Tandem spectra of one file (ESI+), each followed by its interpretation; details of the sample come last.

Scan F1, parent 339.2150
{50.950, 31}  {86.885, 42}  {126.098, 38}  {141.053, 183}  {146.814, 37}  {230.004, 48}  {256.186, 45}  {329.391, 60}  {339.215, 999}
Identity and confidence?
Ion formula probably C17H32NaO5+. This ion alone may not settle the call. RT = 15.3 min

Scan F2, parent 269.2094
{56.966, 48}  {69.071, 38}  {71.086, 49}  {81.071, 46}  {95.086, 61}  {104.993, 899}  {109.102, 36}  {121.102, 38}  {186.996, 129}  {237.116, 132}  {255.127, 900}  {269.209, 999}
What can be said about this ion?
Ion formula C14H30NaO3+; adduct and structure open. This ion alone may not settle the call. Much of the strong signal is not assigned to this ion. RT = 15.3 min

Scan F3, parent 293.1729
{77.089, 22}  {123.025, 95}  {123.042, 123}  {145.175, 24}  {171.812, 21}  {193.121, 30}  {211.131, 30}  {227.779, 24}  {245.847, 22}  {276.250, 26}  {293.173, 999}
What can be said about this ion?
Ion formula probably C15H26NaO4+. RT = 15.3 min

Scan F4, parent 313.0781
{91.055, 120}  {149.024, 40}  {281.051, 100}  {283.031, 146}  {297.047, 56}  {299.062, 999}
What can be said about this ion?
Reads as siloxane background ion. Estimated probability 0.95. RT = 15.3 min

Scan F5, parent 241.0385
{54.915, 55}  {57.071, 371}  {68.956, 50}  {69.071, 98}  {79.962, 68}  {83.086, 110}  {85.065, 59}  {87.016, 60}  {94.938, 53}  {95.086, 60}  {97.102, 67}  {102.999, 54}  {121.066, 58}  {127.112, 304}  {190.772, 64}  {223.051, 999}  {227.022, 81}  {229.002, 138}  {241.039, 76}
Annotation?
By mass alone: 85.065 C5H9O+, 83.086 C6H11+. No confident formula. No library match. RT = 15.3 min

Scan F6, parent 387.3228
{70.066, 287}[C4H8N+]  {91.058, 88}  {105.071, 42}[C8H9+]  {115.087, 999}[C5H11N2O+]  {116.071, 69}[C5H10NO2+]  {351.301, 102}[C21H39N2O2+ loss of 2 H2O]  {355.072, 128}  {369.312, 115}[C21H41N2O3+ loss of H2O]  {387.322, 70}[C21H43N2O4+ precursor]
Which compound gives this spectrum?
[M+H]+ of C21H42N2O4; probably 3-hydroxyhexadecanoyl ornithine, CCCCCCCCCCCCCC(O)CC(=O)NC(CCCN)C(=O)O or a near isomer. Estimated probability 0.71. RT = 15.4 min.
Structure candidates for C21H42N2O4 [M+H]+, most likely first: 3-hydroxyhexadecanoyl ornithine, CCCCCCCCCCCCCC(O)CC(=O)NC(CCCN)C(=O)O 38% | none of these 62%

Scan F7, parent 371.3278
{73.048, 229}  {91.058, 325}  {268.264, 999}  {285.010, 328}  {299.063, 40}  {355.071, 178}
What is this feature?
Ion formula probably C21H43N2O3+. This spectrum alone may not be enough to confirm it. Much of the strong signal is not assigned to this ion. RT = 15.5 min

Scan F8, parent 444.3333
{57.071, 377}[C4H9+ (piece *C(C)(C)C)]  {66.898, 42}  {85.016, 47}  {89.060, 527}  {97.086, 49}  {101.090, 44}  {115.881, 45}  {121.065, 450}[C8H9O+]  {133.087, 453}  {165.091, 339}[C10H13O2+]  {209.118, 200}[C12H17O3+]  {233.191, 115}[C16H25O+ (piece *CCOc1ccc(C(C)(C)CC(C)(C)C)cc1)]  {277.216, 97}  {315.181, 999}[C16H27O6+ (piece *c1ccc(OCCOCCOCCOCCOCCO)cc1)]  {424.131, 46}  {427.306, 293}[C24H43O6+ loss of NH3]
Which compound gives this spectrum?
[M+NH4]+ of C24H42O6, probably CC(C)(C)CC(C)(C)c1ccc(OCCOCCOCCOCCOCCO)cc1. Estimated probability 0.76. RT = 15.6 min.
Structure candidates for C24H42O6 [M+NH4]+, most likely first: CC(C)(C)CC(C)(C)c1ccc(OCCOCCOCCOCCOCCO)cc1 76% | none of these 24%

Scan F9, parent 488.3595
{57.071, 461}[C4H9+ (piece *C(C)(C)C)]  {87.045, 52}[C4H7O2+]  {89.061, 999}  {117.144, 54}  {121.065, 488}[C8H9O+]  {133.086, 668}  {147.081, 208}[C10H11O+]  {165.092, 328}[C10H13O2+]  {177.113, 243}  {218.139, 60}[C10H20NO4+]  {220.849, 51}  {233.191, 209}[C16H25O+ (piece *CCOc1ccc(C(C)(C)CC(C)(C)C)cc1)]  {242.117, 59}  {258.304, 51}  {261.280, 61}  {271.154, 59}[C14H23O5+]  {277.079, 61}  {277.217, 373}  {341.148, 56}  {359.208, 687}[C18H31O7+ (piece *c1ccc(OCCOCCOCCOCCOCCOCCO)cc1)]  {471.334, 459}[C26H47O7+ loss of NH3]  {476.581, 55}
Best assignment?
[M+NH4]+ of C26H46O7, probably CC(C)(C)CC(C)(C)c1ccc(OCCOCCOCCOCCOCCOCCO)cc1. Estimated probability 0.77. RT = 15.6 min.
Structure candidates for C26H46O7 [M+NH4]+, most likely first: CC(C)(C)CC(C)(C)c1ccc(OCCOCCOCCOCCOCCOCCO)cc1 77% | none of these 23%

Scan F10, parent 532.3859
{57.071, 602}[C4H9+ (piece *C(C)(C)C)]  {87.045, 111}[C4H7O2+]  {89.060, 999}  {95.858, 52}  {121.065, 520}[C8H9O+]  {133.086, 899}  {133.936, 55}  {147.081, 71}[C10H11O+]  {165.091, 291}[C10H13O2+]  {177.112, 211}  {209.118, 193}[C12H17O3+]  {221.139, 69}  {233.190, 454}[C16H25O+ (piece *CCOc1ccc(C(C)(C)CC(C)(C)C)cc1)]  {266.970, 57}  {277.217, 536}[C18H29O2+ (piece *CCOCCOc1ccc(C(C)(C)CC(C)(C)C)cc1)]  {303.320, 53}  {311.301, 57}  {403.233, 410}  {416.394, 53}  {515.360, 265}[C28H51O8+ loss of NH3]  {525.208, 58}  {527.372, 56}
Identity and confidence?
[M+NH4]+ of C28H50O8, probably CC(C)(C)CC(C)(C)c1ccc(OCCOCCOCCOCCOCCOCCOCCO)cc1. Estimated probability 0.76. RT = 15.6 min.
Structure candidates for C28H50O8 [M+NH4]+, most likely first: CC(C)(C)CC(C)(C)c1ccc(OCCOCCOCCOCCOCCOCCOCCO)cc1 76% | none of these 24%

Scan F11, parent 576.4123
{53.928, 43}  {57.071, 631}[C4H9+]  {87.045, 225}[C4H7O2+]  {89.061, 999}[C4H9O2+]  {121.065, 264}[C8H9O+]  {133.086, 675}[C6H13O3+]  {147.081, 210}[C10H11O+]  {149.097, 58}[C10H13O+]  {165.091, 268}[C10H13O2+]  {177.113, 81}[C8H17O4+]  {215.768, 56}  {233.191, 356}[C16H25O+]  {267.297, 52}  {277.217, 459}[C18H29O2+]  {321.243, 97}  {382.182, 53}  {451.187, 57}  {559.386, 314}[C30H55O9+ loss of NH3]
Annotation?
[M+NH4]+ of C30H54O9; best candidate, uncertain: Anapoe-X-114, CC(C)(C)CC(C)(C)c1ccc(OCCOCCOCCOCCOCCOCCOCCOCCO)cc1. Estimated probability 0.53. RT = 15.6 min.
Structure candidates for C30H54O9 [M+NH4]+, most likely first: Anapoe-X-114, CC(C)(C)CC(C)(C)c1ccc(OCCOCCOCCOCCOCCOCCOCCOCCO)cc1 53% | CCCCCCCCc1ccc(OCCOCCOCCOCCOCCOCCOCCOCCO)cc1 11% | none of these 36%

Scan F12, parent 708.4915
{57.071, 503}[C4H9+ (piece *C(C)(C)C)]  {87.045, 201}[C4H7O2+]  {89.060, 999}[C4H9O2+ (piece *CCOCCO)]  {121.065, 86}[C8H9O+]  {131.071, 44}[C6H11O3+]  {133.086, 595}[C6H13O3+ (piece *CCOCCOCCO)]  {147.081, 90}[C10H11O+]  {149.096, 50}[C10H13O+]  {165.092, 75}[C10H13O2+]  {175.097, 50}[C8H15O4+]  {177.113, 176}[C8H17O4+ (piece *CCOCCOCCOCCO)]  {209.117, 45}  {233.191, 290}[C16H25O+ (piece *CCOc1ccc(C(C)(C)CC(C)(C)C)cc1)]  {277.217, 371}[C18H29O2+ (piece *CCOCCOc1ccc(C(C)(C)CC(C)(C)C)cc1)]  {303.232, 41}  {357.959, 44}  {371.122, 43}  {600.198, 41}
Which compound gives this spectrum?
[M+NH4]+ of C36H66O12, probably Octoxynol-11, CC(C)(C)CC(C)(C)c1ccc(OCCOCCOCCOCCOCCOCCOCCOCCOCCOCCOCCO)cc1. Estimated probability 0.75. RT = 15.6 min.
Structure candidates for C36H66O12 [M+NH4]+, most likely first: Octoxynol-11, CC(C)(C)CC(C)(C)c1ccc(OCCOCCOCCOCCOCCOCCOCCOCCOCCOCCOCCO)cc1 75% | CCCCCCCCc1ccc(OCCOCCOCCOCCOCCOCCOCCOCCOCCOCCOCCO)cc1 3% | none of these 22%

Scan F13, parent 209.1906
{55.055, 241}[C4H7+]  {57.071, 111}[C4H9+]  {67.055, 146}[C5H7+]  {69.071, 722}[C5H9+]  {79.055, 83}[C6H7+]  {81.071, 310}[C6H9+]  {83.086, 346}[C6H11+]  {85.066, 82}[C5H9O+]  {93.071, 187}[C7H9+]  {95.086, 443}[C7H11+]  {97.066, 123}[C6H9O+]  {97.102, 277}[C7H13+]  {107.086, 230}[C8H11+]  {109.102, 376}[C8H13+]  {111.081, 102}[C7H11O+ loss of C7H14]  {111.117, 167}[C8H15+ loss of C6H10O]  {121.102, 384}[C9H13+ loss of C5H12O]  {123.117, 100}[C9H15+ loss of C5H10O]  {135.117, 481}[C10H15+ loss of C4H10O]  {149.133, 181}[C11H17+ loss of C3H8O]  {191.180, 863}[C14H23+ loss of H2O]  {209.191, 999}[C14H25O+ precursor]
What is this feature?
Ion C14H25O+, likely [M+H-H2O]+ of C14H26O2; structure open. Likely class: Fatty Acyls. Estimated probability 0.89. RT = 15.6 min

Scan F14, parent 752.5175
{57.071, 480}[C4H9+ (piece *C(C)(C)C)]  {87.045, 211}[C4H7O2+]  {89.060, 999}[C4H9O2+ (piece *CCOCCO)]  {121.065, 188}[C8H9O+]  {131.071, 149}[C6H11O3+]  {133.086, 521}[C6H13O3+ (piece *CCOCCOCCO)]  {147.081, 166}[C10H11O+]  {149.096, 47}[C10H13O+]  {165.091, 57}[C10H13O2+]  {175.097, 51}[C8H15O4+]  {177.113, 204}[C8H17O4+ (piece *CCOCCOCCOCCO)]  {233.190, 290}[C16H25O+ (piece *CCOc1ccc(C(C)(C)CC(C)(C)C)cc1)]  {242.821, 51}  {277.217, 381}[C18H29O2+ (piece *CCOCCOc1ccc(C(C)(C)CC(C)(C)C)cc1)]  {536.971, 52}  {576.241, 44}  {580.122, 50}
Annotation?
[M+NH4]+ of C38H70O13, probably CC(C)(C)CC(C)(C)c1ccc(OCCOCCOCCOCCOCCOCCOCCOCCOCCOCCOCCOCCO)cc1. Estimated probability 0.74. RT = 15.6 min.
Structure candidates for C38H70O13 [M+NH4]+, most likely first: CC(C)(C)CC(C)(C)c1ccc(OCCOCCOCCOCCOCCOCCOCCOCCOCCOCCOCCOCCO)cc1 74% | CCCCCCCCc1ccc(OCCOCCOCCOCCOCCOCCOCCOCCOCCOCCOCCOCCO)cc1 4% | none of these 22%

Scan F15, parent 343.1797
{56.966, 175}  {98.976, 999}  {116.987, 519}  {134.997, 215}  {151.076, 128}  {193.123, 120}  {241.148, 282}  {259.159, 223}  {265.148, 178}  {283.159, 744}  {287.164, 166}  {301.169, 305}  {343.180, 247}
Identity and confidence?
Losses from the precursor: C2H2O to 301.169, C2H4O2 to 283.159. No confident formula. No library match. RT = 15.7 min

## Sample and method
Sample origin: Pseudomonas frederiksbergensis
Instrument: Q Exactive
Study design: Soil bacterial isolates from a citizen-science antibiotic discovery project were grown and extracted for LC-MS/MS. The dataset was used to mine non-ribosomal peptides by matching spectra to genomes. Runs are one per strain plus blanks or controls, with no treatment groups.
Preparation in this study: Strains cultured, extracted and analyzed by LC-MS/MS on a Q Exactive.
Strain: OS210
Study: Tiny Earth JGI strains Batch 1
Tags: Tiny Earth, JGI, Antibiotic Discovery
MassIVE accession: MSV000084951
